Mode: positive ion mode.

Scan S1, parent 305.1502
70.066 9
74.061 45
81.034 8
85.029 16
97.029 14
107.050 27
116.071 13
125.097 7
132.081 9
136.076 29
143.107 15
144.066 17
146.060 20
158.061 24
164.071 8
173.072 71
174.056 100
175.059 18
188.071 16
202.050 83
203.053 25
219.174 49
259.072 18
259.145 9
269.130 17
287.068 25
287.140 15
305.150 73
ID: Ion C16H21N2O4+, likely [M+H]+ of C16H20N2O4; structure open. tR 5.2 min.
Fragment ions: 70.066 = C4H8N+; 74.061 = C3H8NO+; 81.034 = C5H5O+; 85.029 = C4H5O2+; 97.029 = C5H5O2+; 107.050 = C7H7O+ loss of C9H14N2O3; 116.071 = C5H10NO2+ loss of C11H11NO2; 125.097 = C8H13O+ loss of C8H8N2O3; 132.081 = C9H10N+ loss of C7H11NO4; 136.076 = C8H10NO+ loss of C8H11NO3; 143.107 = C8H15O2+ loss of C8H6N2O2; 144.066 = C6H10NO3+ loss of C10H11NO; 146.060 = C9H8NO+ loss of C7H13NO3; 158.061 = C10H8NO+ loss of C6H13NO3; 164.071 = C9H10NO2+ loss of C7H11NO2; 173.072 = C10H9N2O+ loss of C6H12O3; 174.056 = C10H8NO2+ loss of C6H13NO2; 188.071 = C11H10NO2+ loss of C5H11NO2; 202.050 = C11H8NO3+ loss of C5H13NO; 259.145 = C15H19N2O2+ loss of CH2O2; 269.130 = C16H17N2O2+ loss of 2 H2O; 305.150 = C16H21N2O4+ (precursor)
Chance of each structure for C16H20N2O4 [M+H]+: CC(C)C(NC(Cc1c[nH]c2ccccc12)C(=O)O)C(=O)O (0.11); not listed (0.89)

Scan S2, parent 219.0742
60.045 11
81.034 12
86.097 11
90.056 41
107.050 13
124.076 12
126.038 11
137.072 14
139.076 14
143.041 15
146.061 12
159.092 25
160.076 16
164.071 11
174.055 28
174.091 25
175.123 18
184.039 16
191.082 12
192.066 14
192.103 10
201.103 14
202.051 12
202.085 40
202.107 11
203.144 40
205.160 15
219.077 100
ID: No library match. Formula: undetermined. Small ions: 137.072 C7H9N2O+, 124.076 C7H10NO+, 107.050 C7H7O+, 90.056 C3H8NO2+, 81.034 C5H5O+, 60.045 C2H6NO+. tR 3.9 min.

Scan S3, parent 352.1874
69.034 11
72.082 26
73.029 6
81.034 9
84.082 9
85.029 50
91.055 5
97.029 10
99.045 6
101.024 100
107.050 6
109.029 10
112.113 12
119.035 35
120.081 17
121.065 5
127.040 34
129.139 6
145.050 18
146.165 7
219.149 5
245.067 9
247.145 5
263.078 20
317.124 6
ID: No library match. Candidate ion formulas, none certain: C17H26N3O5+ (score 0.68, explains 85%). Top candidate: [M+H]+ of C17H25N3O5. If C17H26N3O5+: main product ions: 247.145 C14H19N2O2+, 146.165 C7H20N3+, 145.050 C6H9O4+, 129.139 C7H17N2+, 127.040 C6H7O3+, 121.065 C8H9O+, 120.081 C8H10N+, 119.035 C4H7O4+, 112.113 C7H14N+, 109.029 C6H5O2+, 107.050 C7H7O+, 101.024 C4H5O3+, 99.045 C5H7O2+, 97.029 C5H5O2+, 91.055 C7H7+, 85.029 C4H5O2+, 84.082 C5H10N+, 81.034 C5H5O+, 73.029 C3H5O2+, 72.082 C4H10N+, 69.034 C4H5O+. tR 5.2 min.

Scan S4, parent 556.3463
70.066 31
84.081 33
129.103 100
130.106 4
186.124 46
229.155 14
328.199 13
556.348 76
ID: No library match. Formula: undetermined. Small ions: 129.103 C6H13N2O+, 84.081 C5H10N+, 70.066 C4H8N+. tR 4.2 min.

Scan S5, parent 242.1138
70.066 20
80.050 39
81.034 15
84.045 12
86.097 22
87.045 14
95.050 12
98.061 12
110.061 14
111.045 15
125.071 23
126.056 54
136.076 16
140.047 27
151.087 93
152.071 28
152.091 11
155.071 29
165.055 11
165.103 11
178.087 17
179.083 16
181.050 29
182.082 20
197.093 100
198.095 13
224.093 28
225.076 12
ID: Tentative composition C10H16N3O4+. tR 4.2 min.
Fragment ions: 70.066 = C4H8N+ loss of C6H8N2O4; 80.050 = C5H6N+ loss of C5H10N2O4; 81.034 = C5H5O+ loss of C5H11N3O3; 84.045 = C4H6NO+ loss of C6H10N2O3; 86.097 = C5H12N+ loss of C5H4N2O4; 87.045 = C4H7O2+ loss of C6H9N3O2; 95.050 = C6H7O+ loss of C4H9N3O3; 98.061 = C5H8NO+ loss of C5H8N2O3; 110.061 = C6H8NO+ loss of C4H8N2O3; 111.045 = C6H7O2+ loss of C4H9N3O2; 125.071 = C6H9N2O+ loss of C4H7NO3; 126.056 = C6H8NO2+ loss of C4H8N2O2; 136.076 = C8H10NO+ loss of C2H6N2O3; 140.047 = C5H6N3O2+ loss of C5H10O2; 151.087 = C8H11N2O+ loss of C2H5NO3; 152.071 = C8H10NO2+ loss of C2H6N2O2; 155.071 = C8H11O3+ loss of C2H5N3O; 165.055 = C9H9O3+ loss of CH7N3O; 165.103 = C9H13N2O+ loss of CH3NO3; 179.083 = C9H11N2O2+ loss of CH5NO2; 181.050 = C9H9O4+ loss of CH7N3; 182.082 = C9H12NO3+ loss of CH4N2O; 197.093 = C9H13N2O3+ loss of CH3NO

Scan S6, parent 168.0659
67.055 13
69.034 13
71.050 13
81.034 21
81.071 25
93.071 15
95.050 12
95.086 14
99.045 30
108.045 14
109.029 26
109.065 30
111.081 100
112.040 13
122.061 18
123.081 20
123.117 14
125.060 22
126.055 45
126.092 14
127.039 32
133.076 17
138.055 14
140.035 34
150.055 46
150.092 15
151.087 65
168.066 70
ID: Ion formula C8H10NO3+; adduct and structure open. tR 4.0 min.
Fragment ions: 67.055 = C5H7+ loss of C3H3NO3; 69.034 = C4H5O+ loss of C4H5NO2; 71.050 = C4H7O+ loss of C4H3NO2; 81.034 = C5H5O+ loss of C3H5NO2; 81.071 = C6H9+ loss of C2HNO3; 93.071 = C7H9+ loss of CHNO3; 95.050 = C6H7O+ loss of C2H3NO2; 99.045 = C5H7O2+ loss of C3H3NO; 108.045 = C6H6NO+ loss of C2H4O2; 109.029 = C6H5O2+ loss of C2H5NO; 109.065 = C7H9O+ loss of CHNO2; 112.040 = C5H6NO2+ loss of C3H4O; 122.061 = C7H8NO+ loss of CH2O2; 125.060 = C7H9O2+ loss of HNCO; 126.055 = C6H8NO2+ loss of C2H2O; 127.039 = C6H7O3+ loss of C2H3N; 138.055 = C7H8NO2+ loss of CH2O; 140.035 = C6H6NO3+ loss of C2H4; 150.055 = C8H8NO2+ loss of H2O; 168.066 = C8H10NO3+ (precursor)

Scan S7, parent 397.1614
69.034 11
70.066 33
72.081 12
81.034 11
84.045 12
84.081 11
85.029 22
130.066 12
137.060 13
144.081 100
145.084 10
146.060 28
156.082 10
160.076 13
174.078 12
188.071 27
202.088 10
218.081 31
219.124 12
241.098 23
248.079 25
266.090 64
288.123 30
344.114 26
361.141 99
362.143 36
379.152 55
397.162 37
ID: Tentative composition C18H25N2O8+. tR 5.1 min.
Fragment ions: 69.034 = C4H5O+; 70.066 = C4H8N+; 72.081 = C4H10N+; 81.034 = C5H5O+; 84.045 = C4H6NO+; 84.081 = C5H10N+; 85.029 = C4H5O2+; 130.066 = C9H8N+; 137.060 = C8H9O2+; 144.081 = C10H10N+; 146.060 = C9H8NO+; 156.082 = C11H10N+; 160.076 = C10H10NO+; 174.078 = C7H12NO4+; 188.071 = C11H10NO2+; 202.088 = C12H12NO2+ loss of C6H13NO6; 218.081 = C12H12NO3+ loss of C6H13NO5; 219.124 = C10H19O5+ loss of C8H6N2O3; 248.079 = C9H14NO7+ loss of C9H11NO; 344.114 = C18H18NO6+ loss of 2 H2O + NH3; 361.141 = C18H21N2O6+ loss of 2 H2O; 379.152 = C18H23N2O7+ loss of H2O; 397.162 = C18H25N2O8+ (precursor)

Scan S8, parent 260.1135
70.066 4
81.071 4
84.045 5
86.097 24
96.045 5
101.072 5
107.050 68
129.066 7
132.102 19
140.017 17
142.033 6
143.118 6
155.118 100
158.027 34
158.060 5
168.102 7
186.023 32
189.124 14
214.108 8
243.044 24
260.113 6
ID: Tentative composition C11H18NO6+. A better scan would help confirm this. Some main peaks are unassigned, so the spectrum may be mixed. tR 4.9 min.

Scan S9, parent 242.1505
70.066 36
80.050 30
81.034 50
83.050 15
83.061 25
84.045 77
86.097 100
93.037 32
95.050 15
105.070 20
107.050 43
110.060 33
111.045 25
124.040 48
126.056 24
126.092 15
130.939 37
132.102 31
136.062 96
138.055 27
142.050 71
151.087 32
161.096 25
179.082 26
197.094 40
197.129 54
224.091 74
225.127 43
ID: Tentative composition C11H20N3O3+. This spectrum alone may not be enough to confirm it. tR 3.8 min.
Fragment ions: 70.066 = C4H8N+ loss of C7H12N2O3; 80.050 = C5H6N+ loss of C6H14N2O3; 81.034 = C5H5O+ loss of C6H15N3O2; 83.050 = C5H7O+ loss of C6H13N3O2; 83.061 = C4H7N2+ loss of C7H13NO3; 84.045 = C4H6NO+ loss of C7H14N2O2; 86.097 = C5H12N+ loss of C6H8N2O3; 95.050 = C6H7O+ loss of C5H13N3O2; 105.070 = C8H9+ loss of C3H11N3O3; 107.050 = C7H7O+ loss of C4H13N3O2; 110.060 = C6H8NO+ loss of C5H12N2O2; 111.045 = C6H7O2+ loss of C5H13N3O; 124.040 = C6H6NO2+ loss of C5H14N2O; 126.056 = C6H8NO2+ loss of C5H12N2O; 126.092 = C7H12NO+ loss of C4H8N2O2; 132.102 = C6H14NO2+ loss of C5H6N2O; 138.055 = C7H8NO2+ loss of C4H12N2O; 142.050 = C6H8NO3+ loss of C5H12N2; 151.087 = C8H11N2O+ loss of C3H9NO2; 179.082 = C9H11N2O2+ loss of C2H9NO; 197.129 = C10H17N2O2+ loss of CH3NO

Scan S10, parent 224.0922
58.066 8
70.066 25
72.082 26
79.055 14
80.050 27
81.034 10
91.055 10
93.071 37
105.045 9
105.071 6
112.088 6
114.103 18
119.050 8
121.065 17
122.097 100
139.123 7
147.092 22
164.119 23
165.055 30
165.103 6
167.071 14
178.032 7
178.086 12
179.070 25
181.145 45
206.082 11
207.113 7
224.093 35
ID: Ion C11H14NO4+, likely [M+H]+ of C11H13NO4; structure open. tR 4.0 min.
Fragment ions: 58.066 = C3H8N+ loss of C8H6O4; 70.066 = C4H8N+ loss of C7H6O4; 72.082 = C4H10N+ loss of C7H4O4; 79.055 = C6H7+ loss of C5H7NO4; 80.050 = C5H6N+ loss of C6H8O4; 81.034 = C5H5O+ loss of C6H9NO3; 91.055 = C7H7+ loss of C4H7NO4; 93.071 = C7H9+ loss of C4H5NO4; 105.071 = C8H9+ loss of C3H5NO4; 119.050 = C8H7O+ loss of C3H7NO3; 121.065 = C8H9O+ loss of C3H5NO3; 122.097 = C8H12N+ loss of C3H2O4; 165.055 = C9H9O3+ loss of C2H5NO; 167.071 = C9H11O3+ loss of C2H3NO; 178.086 = C10H12NO2+ loss of CH2O2; 179.070 = C10H11O3+ loss of CH3NO; 206.082 = C11H12NO3+ loss of H2O; 224.093 = C11H14NO4+ (precursor)

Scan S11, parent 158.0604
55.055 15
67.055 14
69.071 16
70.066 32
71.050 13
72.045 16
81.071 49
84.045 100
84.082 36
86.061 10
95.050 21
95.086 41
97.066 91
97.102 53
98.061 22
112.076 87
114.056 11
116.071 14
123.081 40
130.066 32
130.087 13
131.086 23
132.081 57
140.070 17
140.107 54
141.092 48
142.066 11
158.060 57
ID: Tentative composition C10H8NO+. Some main peaks are unassigned, so the spectrum may be mixed. tR 5.1 min.

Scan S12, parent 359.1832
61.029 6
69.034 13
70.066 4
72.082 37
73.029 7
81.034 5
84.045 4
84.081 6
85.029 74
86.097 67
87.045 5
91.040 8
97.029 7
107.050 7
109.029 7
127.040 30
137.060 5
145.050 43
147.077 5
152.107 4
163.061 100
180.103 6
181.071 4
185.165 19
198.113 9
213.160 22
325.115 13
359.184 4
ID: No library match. Formula: undetermined. Small ions: 145.050 C6H9O4+, 127.040 C6H7O3+, 109.029 C6H5O2+, 107.050 C7H7O+, 97.029 C5H5O2+, 91.040 C3H7O3+, 86.097 C5H12N+, 85.029 C4H5O2+, 84.081 C5H10N+, 73.029 C3H5O2+, 72.082 C4H10N+, 61.029 C2H5O2+. tR 5.2 min.

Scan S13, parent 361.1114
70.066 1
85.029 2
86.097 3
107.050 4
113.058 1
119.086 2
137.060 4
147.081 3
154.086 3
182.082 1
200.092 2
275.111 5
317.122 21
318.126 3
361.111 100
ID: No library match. Formula: undetermined. Losses from the precursor: CO2 to 317.122, C3H2O3 to 275.111. Small ions: 119.086 C9H11+, 107.050 C7H7O+, 86.097 C5H12N+, 85.029 C4H5O2+. tR 3.8 min.

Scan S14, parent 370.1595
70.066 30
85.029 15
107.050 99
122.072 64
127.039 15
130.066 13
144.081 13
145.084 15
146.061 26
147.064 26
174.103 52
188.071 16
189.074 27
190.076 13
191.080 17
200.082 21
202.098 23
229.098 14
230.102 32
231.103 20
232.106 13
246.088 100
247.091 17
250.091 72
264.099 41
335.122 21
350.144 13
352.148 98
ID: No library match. Formula: undetermined. Small ions: 174.103 C10H12N3+, 144.081 C10H10N+, 130.066 C9H8N+, 127.039 C6H7O3+, 122.072 C6H8N3+, 107.050 C7H7O+, 85.029 C4H5O2+, 70.066 C4H8N+. tR 4.5 min.

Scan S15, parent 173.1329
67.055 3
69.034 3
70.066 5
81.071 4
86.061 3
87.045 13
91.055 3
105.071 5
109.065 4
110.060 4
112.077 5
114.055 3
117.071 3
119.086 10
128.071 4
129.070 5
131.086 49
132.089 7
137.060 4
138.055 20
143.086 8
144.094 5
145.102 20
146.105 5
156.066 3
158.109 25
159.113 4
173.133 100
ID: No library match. Formula: undetermined. Losses from the precursor: C2H4 to 145.102, C3H6 to 131.086. Small ions: 145.102 C11H13+, 143.086 C11H11+, 131.086 C10H11+, 129.070 C10H9+, 119.086 C9H11+, 117.071 C9H9+, 105.071 C8H9+, 91.055 C7H7+, 81.071 C6H9+, 67.055 C5H7+. tR 4.7 min.

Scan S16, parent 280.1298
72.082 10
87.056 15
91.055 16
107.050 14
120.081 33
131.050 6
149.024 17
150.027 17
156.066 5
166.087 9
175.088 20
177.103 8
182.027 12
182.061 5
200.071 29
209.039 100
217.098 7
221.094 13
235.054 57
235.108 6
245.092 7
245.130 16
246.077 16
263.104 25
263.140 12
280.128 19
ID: Tentative composition C13H18N3O4+. Some main peaks are unassigned, so the spectrum may be mixed. tR 4.7 min.

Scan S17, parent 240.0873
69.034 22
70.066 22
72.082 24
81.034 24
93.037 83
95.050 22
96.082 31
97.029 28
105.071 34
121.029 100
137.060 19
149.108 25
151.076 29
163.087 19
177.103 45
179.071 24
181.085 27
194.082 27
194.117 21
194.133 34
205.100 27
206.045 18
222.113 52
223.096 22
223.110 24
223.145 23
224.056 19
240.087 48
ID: Tentative composition C11H14NO5+. tR 4.9 min.
Fragment ions: 69.034 = C4H5O+ loss of C7H9NO4; 70.066 = C4H8N+ loss of C7H6O5; 72.082 = C4H10N+ loss of C7H4O5; 81.034 = C5H5O+ loss of C6H9NO4; 95.050 = C6H7O+ loss of C5H7NO4; 96.082 = C6H10N+ loss of C5H4O5; 97.029 = C5H5O2+ loss of C6H9NO3; 105.071 = C8H9+ loss of C3H5NO5; 121.029 = C7H5O2+ loss of C4H9NO3; 137.060 = C8H9O2+ loss of C3H5NO3; 151.076 = C9H11O2+ loss of C2H3NO3; 179.071 = C10H11O3+ loss of CH3NO2; 194.082 = C10H12NO3+ loss of CH2O2; 206.045 = C10H8NO4+ loss of CH6O; 240.087 = C11H14NO5+ (precursor)

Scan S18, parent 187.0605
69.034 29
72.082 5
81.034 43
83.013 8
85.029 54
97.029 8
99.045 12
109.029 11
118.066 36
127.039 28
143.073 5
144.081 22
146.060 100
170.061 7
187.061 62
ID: Ion formula C8H11O5+; adduct and structure open. A better scan would help confirm this. tR 5.1 min.
Fragment ions: 69.034 = C4H5O+ loss of C4H6O4; 81.034 = C5H5O+ loss of C3H6O4; 83.013 = C4H3O2+ loss of C4H8O3; 85.029 = C4H5O2+ loss of C4H6O3; 97.029 = C5H5O2+ loss of C3H6O3; 99.045 = C5H7O2+ loss of C3H4O3; 109.029 = C6H5O2+ loss of C2H6O3; 127.039 = C6H7O3+ loss of C2H4O2; 187.061 = C8H11O5+ (precursor)
Chance of each structure: CC(=O)OC1C2OCC(O2)C(O)C1O as [M+H-H2O]+ (0.14); CC(=O)OC1C(O)C2COC(O2)C1O as [M+H-H2O]+ (0.11); CC(=O)OC1C2OCC(O2)C2OC21 as [M+H]+ (0.03); not listed (0.72)

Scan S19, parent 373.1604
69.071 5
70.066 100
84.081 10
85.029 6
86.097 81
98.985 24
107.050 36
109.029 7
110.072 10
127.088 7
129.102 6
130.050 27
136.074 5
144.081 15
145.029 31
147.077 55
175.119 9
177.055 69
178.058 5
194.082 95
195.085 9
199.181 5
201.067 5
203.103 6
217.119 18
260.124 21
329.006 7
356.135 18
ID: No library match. Candidate ion formulas, none certain: C15H22N6NaO4+ (score 0.09, explains 83%). Losses from the precursor: NH3 to 356.135. Small ions: 147.077 C5H11N2O3+, 130.050 C5H8NO3+, 127.088 C6H11N2O+, 110.072 C5H8N3+, 109.029 C6H5O2+, 107.050 C7H7O+, 86.097 C5H12N+, 84.081 C5H10N+, 70.066 C4H8N+. tR 3.9 min.

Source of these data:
Source: Cyrtopodium glutiniferum
Instrument: Q Exactive Plus
Preparation in this study: Orchid extracts analysed on a Q Exactive Plus mass spectrometer.
Project: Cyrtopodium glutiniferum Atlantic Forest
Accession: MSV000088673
